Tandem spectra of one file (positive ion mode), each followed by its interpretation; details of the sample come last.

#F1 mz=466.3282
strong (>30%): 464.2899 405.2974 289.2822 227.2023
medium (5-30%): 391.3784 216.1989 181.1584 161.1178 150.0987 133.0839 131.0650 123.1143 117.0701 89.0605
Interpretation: Ion formula probably C28H45NNaO3+. This ion alone may not settle the call. Eluted at 465 s.

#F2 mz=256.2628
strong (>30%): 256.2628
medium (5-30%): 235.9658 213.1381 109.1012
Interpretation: Ion formula probably C16H34NO+. Eluted at 468 s.

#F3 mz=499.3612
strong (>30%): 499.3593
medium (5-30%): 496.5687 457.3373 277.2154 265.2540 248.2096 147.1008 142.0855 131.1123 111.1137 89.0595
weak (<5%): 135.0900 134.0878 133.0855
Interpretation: Ion formula probably C26H52NaO7+. This ion alone may not settle the call. Eluted at 469 s.

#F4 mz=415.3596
strong (>30%): 151.0739 [C9H11O2+]
medium (5-30%): 415.3614 413.2934 355.3016 273.2148 239.2332 229.1918 199.0797 191.1061 [C12H15O2+] 171.1209 133.0861 121.1026 112.1213 111.1193
Interpretation: Ion formula probably C28H47O2+. A better scan would help confirm this. Estimated probability 0.84. Eluted at 469 s.
Candidates for C28H46O2 [M+H]+, with the chance of each: CC(=CCCC1(C)CCc2cc(O)c(C)c(C)c2O1)CCCC(C)CCCC(C)C, p=0.08; dehydro-gamma-tocopherol, Cc1c(O)cc2c(c1C)OC(C)(CCCC(C)CCCC(C)CCCC(C)C)C=C2, p=0.08; CC(=CCCC(C)CCCC1(C)CCc2c(C)c(O)cc(C)c2O1)CCCC(C)C, p=0.05; CC(C)=CCCC(C)CCCC(C)CCCC1(C)CCc2cc(O)c(C)c(C)c2O1, p=0.05; CC(=CCCC(C)CCCC1(C)CCc2cc(O)c(C)c(C)c2O1)CCCC(C)C, p=0.04; other, p=0.70

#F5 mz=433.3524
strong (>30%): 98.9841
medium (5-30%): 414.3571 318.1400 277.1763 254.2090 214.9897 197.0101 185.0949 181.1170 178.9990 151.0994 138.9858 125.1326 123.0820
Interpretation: Ion formula probably C24H49O6+. A better scan would help confirm this. Much of the strong signal is not assigned to this ion. Eluted at 471 s.

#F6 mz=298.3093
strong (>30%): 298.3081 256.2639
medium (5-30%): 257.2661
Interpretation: Ion formula C19H40NO+; adduct and structure open. A better scan would help confirm this. Eluted at 474 s.

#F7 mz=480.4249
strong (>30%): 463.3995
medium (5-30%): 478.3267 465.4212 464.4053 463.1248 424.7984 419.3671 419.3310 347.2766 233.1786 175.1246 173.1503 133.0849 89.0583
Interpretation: Ion formula probably C26H58NO6+. A better scan would help confirm this. Eluted at 477 s.

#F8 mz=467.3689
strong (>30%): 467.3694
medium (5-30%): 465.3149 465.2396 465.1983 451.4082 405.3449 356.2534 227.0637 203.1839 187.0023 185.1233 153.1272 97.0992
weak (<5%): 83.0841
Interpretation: Fragments with one fitting formula: 153.1272 C10H17O+, 83.0841 C6H11+. Eluted at 483 s.

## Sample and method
Species: Homo sapiens
Instrument: maXis
Study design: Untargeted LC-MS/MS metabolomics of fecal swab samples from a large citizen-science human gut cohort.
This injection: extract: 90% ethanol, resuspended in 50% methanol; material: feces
Title: AmericanGut3K dataset
Tags: Fecal
